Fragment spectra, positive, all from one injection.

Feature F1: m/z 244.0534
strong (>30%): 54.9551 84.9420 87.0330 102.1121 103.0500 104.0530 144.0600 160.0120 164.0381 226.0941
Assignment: Formula: undetermined. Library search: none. Eluted at 376 s.

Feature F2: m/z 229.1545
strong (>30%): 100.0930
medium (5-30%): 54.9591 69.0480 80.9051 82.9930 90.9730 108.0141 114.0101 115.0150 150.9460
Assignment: Best ion formula, uncertain: C11H21N2O3+. This scan alone may not settle the call. Eluted at 376 s.

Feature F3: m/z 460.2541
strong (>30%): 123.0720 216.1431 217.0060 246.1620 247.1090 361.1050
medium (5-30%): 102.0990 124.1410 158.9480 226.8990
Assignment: Best ion formula, uncertain: C22H38NO9+. This scan alone may not settle the call. Some main peaks are unassigned, so the spectrum may be mixed. Eluted at 377 s.

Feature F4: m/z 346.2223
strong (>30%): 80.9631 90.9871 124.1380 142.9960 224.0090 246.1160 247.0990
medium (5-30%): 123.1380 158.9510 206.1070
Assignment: Formula: undetermined. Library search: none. Eluted at 377 s.

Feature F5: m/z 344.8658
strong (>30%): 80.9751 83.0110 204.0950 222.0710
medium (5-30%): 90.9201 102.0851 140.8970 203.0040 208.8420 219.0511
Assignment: Reads as inorganic or metal-containing ion. This scan alone may not settle the call. Estimated probability 0.78. Eluted at 377 s.

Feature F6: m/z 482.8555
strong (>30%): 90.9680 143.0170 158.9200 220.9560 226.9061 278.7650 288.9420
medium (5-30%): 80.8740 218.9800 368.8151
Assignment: Reads as inorganic or metal-containing ion. Estimated probability 0.65. Eluted at 377 s.

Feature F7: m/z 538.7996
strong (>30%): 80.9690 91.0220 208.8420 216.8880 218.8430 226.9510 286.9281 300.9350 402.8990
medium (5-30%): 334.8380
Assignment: Reads as inorganic or metal-containing ion. Estimated probability 0.65. Eluted at 377 s.

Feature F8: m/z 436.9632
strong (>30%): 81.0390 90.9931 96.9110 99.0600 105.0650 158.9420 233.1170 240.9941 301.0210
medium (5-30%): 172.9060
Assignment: Formula: undetermined. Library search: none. Eluted at 377 s.

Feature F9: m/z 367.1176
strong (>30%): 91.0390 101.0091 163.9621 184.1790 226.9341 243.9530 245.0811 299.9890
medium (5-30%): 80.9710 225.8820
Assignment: Best ion formula, uncertain: C21H19O6+. Some main peaks are unassigned, so the spectrum may be mixed. Eluted at 377 s.

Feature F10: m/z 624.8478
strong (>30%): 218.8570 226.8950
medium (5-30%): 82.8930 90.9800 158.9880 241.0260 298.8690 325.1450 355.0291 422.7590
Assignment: Reads as inorganic or metal-containing ion. This scan alone may not settle the call. Estimated probability 0.78. Eluted at 377 s.

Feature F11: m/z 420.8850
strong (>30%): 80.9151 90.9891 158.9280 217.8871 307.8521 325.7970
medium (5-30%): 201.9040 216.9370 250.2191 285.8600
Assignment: Reads as inorganic or metal-containing ion. This scan alone may not settle the call. Estimated probability 0.78. Eluted at 377 s.

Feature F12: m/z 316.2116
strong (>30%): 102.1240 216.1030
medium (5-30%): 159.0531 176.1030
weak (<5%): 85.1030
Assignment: Ion formula C16H30NO5+; adduct and structure open. This scan alone may not settle the call. Some main peaks are unassigned, so the spectrum may be mixed. Eluted at 378 s.

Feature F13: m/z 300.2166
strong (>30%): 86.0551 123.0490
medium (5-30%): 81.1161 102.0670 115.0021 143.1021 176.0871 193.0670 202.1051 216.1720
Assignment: Best ion formula, uncertain: C16H30NO4+. Some main peaks are unassigned, so the spectrum may be mixed. Eluted at 378 s.

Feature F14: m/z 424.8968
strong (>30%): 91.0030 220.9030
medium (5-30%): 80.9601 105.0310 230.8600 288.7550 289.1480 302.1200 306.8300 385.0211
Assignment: Reads as inorganic or metal-containing ion. This scan alone may not settle the call. Estimated probability 0.78. Eluted at 378 s.

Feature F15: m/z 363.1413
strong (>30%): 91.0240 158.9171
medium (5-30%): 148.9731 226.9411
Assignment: Best ion formula, uncertain: C17H24NaO7+. Another ion of the same compound would help confirm this. Some main peaks are unassigned, so the spectrum may be mixed. Eluted at 378 s.

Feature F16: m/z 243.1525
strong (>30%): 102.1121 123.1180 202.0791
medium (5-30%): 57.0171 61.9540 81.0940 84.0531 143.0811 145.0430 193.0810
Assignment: Best ion formula, uncertain: C12H23N2OS+. The call may need more than this one scan. Some main peaks are unassigned, so the spectrum may be mixed. Eluted at 378 s.

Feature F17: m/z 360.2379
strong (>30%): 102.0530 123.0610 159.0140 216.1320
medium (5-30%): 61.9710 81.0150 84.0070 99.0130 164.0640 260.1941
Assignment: Best ion formula, uncertain: C18H34NO6+. This scan alone may not settle the call. Eluted at 378 s.

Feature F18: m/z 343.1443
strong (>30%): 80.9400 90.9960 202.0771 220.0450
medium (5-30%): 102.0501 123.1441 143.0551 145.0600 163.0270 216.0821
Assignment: Formula: undetermined. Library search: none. Eluted at 378 s.

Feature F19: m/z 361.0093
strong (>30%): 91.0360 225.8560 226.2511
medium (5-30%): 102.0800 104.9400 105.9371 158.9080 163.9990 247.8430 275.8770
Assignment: Reads as inorganic or metal-containing ion. This scan alone may not settle the call. Estimated probability 0.78. Eluted at 378 s.

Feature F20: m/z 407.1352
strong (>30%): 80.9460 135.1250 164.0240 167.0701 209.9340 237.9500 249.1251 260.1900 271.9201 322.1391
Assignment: Formula: undetermined. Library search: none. Eluted at 378 s.

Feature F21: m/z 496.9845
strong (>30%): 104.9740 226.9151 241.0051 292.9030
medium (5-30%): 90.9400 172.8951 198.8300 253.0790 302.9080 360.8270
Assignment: Reads as inorganic or metal-containing ion. Estimated probability 0.65. Eluted at 378 s.

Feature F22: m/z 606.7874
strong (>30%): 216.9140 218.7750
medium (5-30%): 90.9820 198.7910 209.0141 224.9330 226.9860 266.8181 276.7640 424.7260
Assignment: Reads as inorganic or metal-containing ion. Estimated probability 0.65. Eluted at 378 s.

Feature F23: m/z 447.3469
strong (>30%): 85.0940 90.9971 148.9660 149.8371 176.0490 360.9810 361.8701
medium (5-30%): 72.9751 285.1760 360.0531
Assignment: Best ion formula, uncertain: C28H47O4+. Some main peaks are unassigned, so the spectrum may be mixed. Eluted at 379 s.

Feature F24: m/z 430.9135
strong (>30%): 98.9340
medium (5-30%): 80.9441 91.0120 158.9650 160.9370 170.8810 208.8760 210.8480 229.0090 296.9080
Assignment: Reads as inorganic or metal-containing ion. Estimated probability 0.65. Eluted at 379 s.

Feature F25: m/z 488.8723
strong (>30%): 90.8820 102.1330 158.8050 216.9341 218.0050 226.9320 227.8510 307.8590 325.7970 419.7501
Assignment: Reads as inorganic or metal-containing ion. Estimated probability 0.65. Eluted at 379 s.

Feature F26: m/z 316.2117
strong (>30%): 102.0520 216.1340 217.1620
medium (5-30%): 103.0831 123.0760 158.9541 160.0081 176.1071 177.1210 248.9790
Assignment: Ion formula C16H30NO5+; adduct and structure open. This scan alone may not settle the call. Some main peaks are unassigned, so the spectrum may be mixed. Eluted at 379 s.

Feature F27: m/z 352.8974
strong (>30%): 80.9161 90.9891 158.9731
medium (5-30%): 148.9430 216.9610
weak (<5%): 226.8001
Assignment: Reads as inorganic or metal-containing ion. This scan alone may not settle the call. Estimated probability 0.78. Eluted at 379 s.

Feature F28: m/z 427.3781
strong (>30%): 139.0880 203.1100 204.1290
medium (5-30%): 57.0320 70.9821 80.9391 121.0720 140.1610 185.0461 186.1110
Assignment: Ion formula C26H51O4+; adduct and structure open. This scan alone may not settle the call. Some main peaks are unassigned, so the spectrum may be mixed. Eluted at 379 s.

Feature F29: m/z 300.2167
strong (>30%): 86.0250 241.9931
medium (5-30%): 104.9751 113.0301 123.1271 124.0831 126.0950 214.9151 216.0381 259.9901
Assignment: Best ion formula, uncertain: C16H30NO4+. This scan alone may not settle the call. Some main peaks are unassigned, so the spectrum may be mixed. Eluted at 379 s.

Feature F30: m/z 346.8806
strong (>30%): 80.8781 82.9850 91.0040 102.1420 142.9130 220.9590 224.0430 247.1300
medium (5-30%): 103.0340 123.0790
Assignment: Reads as inorganic or metal-containing ion. This scan alone may not settle the call. Estimated probability 0.78. Eluted at 379 s.

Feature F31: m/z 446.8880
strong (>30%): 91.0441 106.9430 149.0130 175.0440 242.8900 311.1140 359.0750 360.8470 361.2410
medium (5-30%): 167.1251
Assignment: Formula: undetermined. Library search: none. Eluted at 379 s.

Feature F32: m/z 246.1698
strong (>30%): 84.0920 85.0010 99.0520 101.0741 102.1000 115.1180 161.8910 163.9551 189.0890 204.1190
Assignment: Best ion formula, uncertain: C12H24NO4+. Some main peaks are unassigned, so the spectrum may be mixed. Eluted at 380 s.

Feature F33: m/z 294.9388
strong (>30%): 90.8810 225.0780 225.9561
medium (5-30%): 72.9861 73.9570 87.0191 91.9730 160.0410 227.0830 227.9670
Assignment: Likely salt cluster ion: C4O4F6Na3+. This scan alone may not settle the call. Estimated probability 0.87. Eluted at 380 s.

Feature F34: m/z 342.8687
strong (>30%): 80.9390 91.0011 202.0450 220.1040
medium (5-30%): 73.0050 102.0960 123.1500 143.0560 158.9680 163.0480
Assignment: Likely salt cluster ion: C3H3O6Cl2Na6+. This scan alone may not settle the call. Estimated probability 0.93. Eluted at 380 s.

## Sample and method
Source: Homo sapiens
MS platform: Orbitrap Eclipse
Preparation in this study: NIST SRM 1950 plasma lipid extract, capillary nanoLC, nanoelectrospray, Orbitrap Eclipse; data-dependent MS/MS acquired in Orbitrap or linear ion trap.
Sample: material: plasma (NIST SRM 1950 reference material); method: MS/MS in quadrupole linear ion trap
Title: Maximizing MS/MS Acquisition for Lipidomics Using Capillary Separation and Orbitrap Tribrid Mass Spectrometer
